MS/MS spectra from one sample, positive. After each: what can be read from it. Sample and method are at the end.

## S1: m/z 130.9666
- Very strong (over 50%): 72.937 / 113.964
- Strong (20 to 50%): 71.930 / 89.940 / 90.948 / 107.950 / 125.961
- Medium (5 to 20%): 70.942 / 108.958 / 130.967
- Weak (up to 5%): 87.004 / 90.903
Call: Reads as inorganic or metal-containing ion. Observed at 2 s.

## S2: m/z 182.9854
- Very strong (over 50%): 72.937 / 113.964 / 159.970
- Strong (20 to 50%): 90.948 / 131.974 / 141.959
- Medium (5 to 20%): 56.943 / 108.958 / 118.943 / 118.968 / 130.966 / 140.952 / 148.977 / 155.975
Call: Reads as inorganic or metal-containing ion. Observed at 2 s.

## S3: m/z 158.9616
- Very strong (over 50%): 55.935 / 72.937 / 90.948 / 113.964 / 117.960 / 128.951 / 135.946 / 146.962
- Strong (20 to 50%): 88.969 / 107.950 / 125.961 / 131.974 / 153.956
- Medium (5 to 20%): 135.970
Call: Reads as inorganic or metal-containing ion. Observed at 3 s.

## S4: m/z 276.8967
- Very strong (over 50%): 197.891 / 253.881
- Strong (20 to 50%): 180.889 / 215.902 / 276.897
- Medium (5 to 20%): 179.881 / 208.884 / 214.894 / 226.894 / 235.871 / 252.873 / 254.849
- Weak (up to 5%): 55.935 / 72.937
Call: Reads as inorganic or metal-containing ion. Observed at 3 s.

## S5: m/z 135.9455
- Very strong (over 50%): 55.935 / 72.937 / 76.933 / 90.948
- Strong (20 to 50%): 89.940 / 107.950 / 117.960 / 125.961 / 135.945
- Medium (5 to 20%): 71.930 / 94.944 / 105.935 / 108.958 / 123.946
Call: Reads as inorganic or metal-containing ion. Observed at 3 s.

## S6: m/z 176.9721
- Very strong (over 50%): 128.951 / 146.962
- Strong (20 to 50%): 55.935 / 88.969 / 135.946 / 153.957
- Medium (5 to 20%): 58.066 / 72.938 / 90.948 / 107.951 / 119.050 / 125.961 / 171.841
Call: Reads as inorganic or metal-containing ion. Observed at 3 s.

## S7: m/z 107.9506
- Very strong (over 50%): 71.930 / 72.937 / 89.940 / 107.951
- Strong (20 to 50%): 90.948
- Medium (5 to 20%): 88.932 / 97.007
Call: Reads as inorganic or metal-containing ion. Observed at 4 s.

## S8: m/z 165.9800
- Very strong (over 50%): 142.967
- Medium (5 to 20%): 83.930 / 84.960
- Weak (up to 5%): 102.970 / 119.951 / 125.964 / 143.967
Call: Reads as inorganic or metal-containing ion. Observed at 5 s.

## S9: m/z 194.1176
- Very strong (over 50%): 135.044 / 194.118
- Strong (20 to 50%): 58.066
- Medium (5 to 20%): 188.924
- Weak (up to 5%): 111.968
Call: [M]+ of C11H16NO2; best candidate, uncertain: (4-carboxyphenyl)methyl-trimethylazanium, C[N+](C)(C)Cc1ccc(C(=O)O)cc1. Observed at 5 s.
Peak assignments: 194.118: C11H16NO2+ precursor | 135.044: C8H7O2+ | 58.066: C3H8N+
Chance of each structure for C11H16NO2 [M]+: (4-carboxyphenyl)methyl-trimethylazanium, C[N+](C)(C)Cc1ccc(C(=O)O)cc1 (0.57) | (3-carboxyphenyl)methyl-trimethylazanium, C[N+](C)(C)Cc1cccc(C(=O)O)c1 (0.06) | other (0.37)

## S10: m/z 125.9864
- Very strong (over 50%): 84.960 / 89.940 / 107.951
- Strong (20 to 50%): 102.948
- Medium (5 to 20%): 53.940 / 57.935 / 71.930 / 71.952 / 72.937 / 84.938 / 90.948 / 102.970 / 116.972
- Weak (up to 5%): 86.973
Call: Reads as inorganic or metal-containing ion. Observed at 6 s.

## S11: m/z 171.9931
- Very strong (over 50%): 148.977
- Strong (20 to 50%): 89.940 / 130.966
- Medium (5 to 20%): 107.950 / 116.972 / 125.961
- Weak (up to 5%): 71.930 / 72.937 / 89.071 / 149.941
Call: Reads as inorganic or metal-containing ion. Observed at 8 s.

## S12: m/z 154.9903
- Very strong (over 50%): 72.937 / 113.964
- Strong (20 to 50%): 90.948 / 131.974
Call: Reads as inorganic or metal-containing ion. Observed at 11 s.

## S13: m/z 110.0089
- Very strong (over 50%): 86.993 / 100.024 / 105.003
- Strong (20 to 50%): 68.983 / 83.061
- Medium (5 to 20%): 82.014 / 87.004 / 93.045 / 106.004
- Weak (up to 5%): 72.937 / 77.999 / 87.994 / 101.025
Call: Reads as magnesium adduct ion (MgC3H4NO2+). Observed at 13 s.

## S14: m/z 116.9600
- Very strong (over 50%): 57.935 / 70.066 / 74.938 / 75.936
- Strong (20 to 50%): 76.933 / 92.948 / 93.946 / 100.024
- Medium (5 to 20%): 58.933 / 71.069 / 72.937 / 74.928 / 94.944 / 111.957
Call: Formula: undetermined. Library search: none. Observed at 14 s.

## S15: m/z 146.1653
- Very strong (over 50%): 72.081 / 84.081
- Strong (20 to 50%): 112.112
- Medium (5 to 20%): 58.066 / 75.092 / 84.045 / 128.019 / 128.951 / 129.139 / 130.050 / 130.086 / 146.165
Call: Likely spermidine, NCCCCNCCCN (C7H19N3, [M+H]+). Much of the strong signal is not assigned to this ion. Observed at 14 s.

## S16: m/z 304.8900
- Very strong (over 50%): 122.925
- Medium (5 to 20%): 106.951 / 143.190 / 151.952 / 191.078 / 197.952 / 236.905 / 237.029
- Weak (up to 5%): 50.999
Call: Reads as inorganic or metal-containing ion. Observed at 14 s.

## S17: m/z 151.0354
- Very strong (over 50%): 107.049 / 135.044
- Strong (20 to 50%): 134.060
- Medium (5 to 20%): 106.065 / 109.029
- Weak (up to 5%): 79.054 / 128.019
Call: Reads as magnesium adduct ion (MgC5H7N2O2+). This scan alone may not settle the call. Observed at 14 s.

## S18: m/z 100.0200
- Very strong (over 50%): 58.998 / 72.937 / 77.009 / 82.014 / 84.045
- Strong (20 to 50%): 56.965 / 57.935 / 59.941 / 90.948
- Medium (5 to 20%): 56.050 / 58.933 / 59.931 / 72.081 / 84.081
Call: Formula: undetermined. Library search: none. Observed at 15 s.

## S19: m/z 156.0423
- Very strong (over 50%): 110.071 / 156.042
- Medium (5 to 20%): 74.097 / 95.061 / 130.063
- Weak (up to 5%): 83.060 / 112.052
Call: Reads as inorganic or metal-containing ion. This scan alone may not settle the call. Observed at 15 s.

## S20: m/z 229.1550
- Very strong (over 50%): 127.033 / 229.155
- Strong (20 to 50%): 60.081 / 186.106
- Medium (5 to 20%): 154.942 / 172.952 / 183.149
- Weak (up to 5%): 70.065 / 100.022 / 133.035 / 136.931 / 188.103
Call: Composition C11H21N2O3+; not identified further. This scan alone may not settle the call. Much of the strong signal is not assigned to this ion. Observed at 15 s.

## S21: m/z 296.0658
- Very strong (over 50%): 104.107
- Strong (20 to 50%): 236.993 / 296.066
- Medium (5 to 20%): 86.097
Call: Likely Glycero-3-phosphocholine, C[N+](C)(C)CCOP(=O)([O-])OCC(O)CO (C8H20NO6P, [M+K]+). Observed at 16 s.
Peak assignments: 296.066: C8H20KNO6P+ precursor | 236.993: C5H11KO6P+ (piece *CCOP(=O)([O-])OCC(O)CO) | 104.107: C5H14NO+ choline | 86.097: C5H12N+
Chance of each structure for C8H20NO6P [M+K]+: Glycero-3-phosphocholine, C[N+](C)(C)CCOP(=O)([O-])OCC(O)CO (0.87) | other (0.13)

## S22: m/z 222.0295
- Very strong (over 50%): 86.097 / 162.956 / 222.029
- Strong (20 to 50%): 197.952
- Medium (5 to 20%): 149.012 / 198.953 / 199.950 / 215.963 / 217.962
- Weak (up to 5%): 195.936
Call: [M+K]+ of C5H14NO4P; best candidate, uncertain: Phosphocholine, C[N+](C)(C)CCOP(=O)([O-])O. Observed at 17 s.
Peak assignments: 222.029: C5H14KNO4P+ precursor | 162.956: C2H5KO4P+ | 86.097: C5H12N+
Chance of each structure for C5H14NO4P [M+K]+: Phosphocholine, C[N+](C)(C)CCOP(=O)([O-])O (0.63) | other (0.37)

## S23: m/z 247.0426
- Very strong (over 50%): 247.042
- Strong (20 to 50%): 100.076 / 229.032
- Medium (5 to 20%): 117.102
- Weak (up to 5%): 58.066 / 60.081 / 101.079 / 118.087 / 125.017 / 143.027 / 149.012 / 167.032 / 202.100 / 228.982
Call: Ion C7H12NaO8+, likely [M+Na]+ of C7H12O8; structure open. Observed at 17 s.

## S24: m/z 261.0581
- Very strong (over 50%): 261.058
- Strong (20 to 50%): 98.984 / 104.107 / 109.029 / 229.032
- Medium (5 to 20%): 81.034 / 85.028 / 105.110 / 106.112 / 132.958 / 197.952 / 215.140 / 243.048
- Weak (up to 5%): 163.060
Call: Ion C8H14NaO8+, likely [M+Na]+ of C8H14O8; structure open. Observed at 18 s.
Peak assignments: 261.058: C8H14NaO8+ precursor | 243.048: C8H12NaO7+ | 229.032: C7H10NaO7+ | 163.060: C6H11O5+ | 109.029: C6H5O2+ | 85.028: C4H5O2+ | 81.034: C5H5O+
Chance of each structure for C8H14O8 [M+Na]+: mucic acid dimethyl ester, COC(=O)C(O)C(O)C(O)C(O)C(=O)OC (0.21) | other (0.79)

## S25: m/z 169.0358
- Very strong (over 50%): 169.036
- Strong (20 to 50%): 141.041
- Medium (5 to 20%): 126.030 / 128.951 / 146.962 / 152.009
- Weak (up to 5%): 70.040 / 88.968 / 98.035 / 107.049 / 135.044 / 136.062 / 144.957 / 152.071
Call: Likely Uric acid, O=c1[nH]c(=O)c2[nH]c(O)nc2[nH]1 (C5H4N4O3, [M+H]+). Observed at 20 s.
Peak assignments: 169.036: C5H5N4O3+ precursor | 141.041: C4H5N4O2+ | 126.030: C4H4N3O2+ | 98.035: C3H4N3O+
Chance of each structure for C5H4N4O3 [M+H]+: Uric acid, O=c1[nH]c(=O)c2[nH]c(O)nc2[nH]1 (0.87) | 2,4-dihydro-1H-pyrazolo[4,3-d]pyrimidine-3,5,7-trione, O=c1[nH]c(=O)c2[nH][nH]c(=O)c2[nH]1 (0.03) | other (0.10)

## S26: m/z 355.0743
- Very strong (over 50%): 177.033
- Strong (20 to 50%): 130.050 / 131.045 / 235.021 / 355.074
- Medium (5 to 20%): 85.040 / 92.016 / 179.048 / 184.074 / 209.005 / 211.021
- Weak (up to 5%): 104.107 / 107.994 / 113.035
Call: Likely Cys-Gly disulfide, NC(CSSCC(N)C(=O)NCC(=O)O)C(=O)NCC(=O)O or a close isomer (C10H18N4O6S2, [M+H]+). Observed at 21 s.
Peak assignments: 355.074: C10H19N4O6S2+ precursor | 235.021: C7H11N2O3S2+ | 211.021: C5H11N2O3S2+ | 209.005: C5H9N2O3S2+ | 179.048: C5H11N2O3S+ | 177.033: C5H9N2O3S+ | 131.045: C4H7N2O3+ | 130.050: C5H8NO3+ | 92.016: C2H6NOS+ | 85.040: C3H5N2O+
Chance of each structure for C10H18N4O6S2 [M+H]+: Cys-Gly disulfide, NC(CSSCC(N)C(=O)NCC(=O)O)C(=O)NCC(=O)O (0.74) | other (0.26)

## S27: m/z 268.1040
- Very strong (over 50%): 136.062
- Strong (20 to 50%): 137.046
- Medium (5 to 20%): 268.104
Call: Ion C10H14N5O4+, likely [M+H]+ of C10H13N5O4; structure open. Observed at 22 s.
Peak assignments: 268.104: C10H14N5O4+ precursor | 137.046: C5H5N4O+ | 136.062: C5H6N5+
Chance of each structure for C10H13N5O4 [M+H]+: Adenosine, Nc1ncnc2c1ncn2C1OC(CO)C(O)C1O (0.38) | 2-(hydroxymethyl)-5-(2-imino-1H-purin-9-yl)oxolane-3,4-diol, N=c1nc2c(c[nH]1)ncn2C1OC(CO)C(O)C1O (0.06) | 2-(6-aminopurin-9-yl)-5-methoxyoxolane-3,4-diol, COC1OC(n2cnc3c(N)ncnc32)C(O)C1O (0.05) | other (0.51)

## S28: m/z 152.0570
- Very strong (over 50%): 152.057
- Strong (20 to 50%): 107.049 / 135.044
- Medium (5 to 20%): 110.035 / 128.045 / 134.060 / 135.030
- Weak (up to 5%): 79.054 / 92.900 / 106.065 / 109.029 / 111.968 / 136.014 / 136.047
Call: Composition C5H6N5O+; not identified further. This scan alone may not settle the call. Observed at 22 s.

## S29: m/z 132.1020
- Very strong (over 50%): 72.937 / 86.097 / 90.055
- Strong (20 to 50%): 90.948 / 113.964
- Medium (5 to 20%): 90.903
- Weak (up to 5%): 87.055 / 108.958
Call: Ion C6H14NO2+, likely [M+H]+ of C6H13NO2; structure open. Observed at 23 s.

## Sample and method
Sample origin: Mus musculus
MS platform: Q Exactive
Extract: methanol-water (1:1)
Method: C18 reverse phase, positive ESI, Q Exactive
Material: adrenal gland
Sex: female
Study: ABX 3D Mouse Plates 17-21
Keywords: Antibiotics, mouse models
Accession: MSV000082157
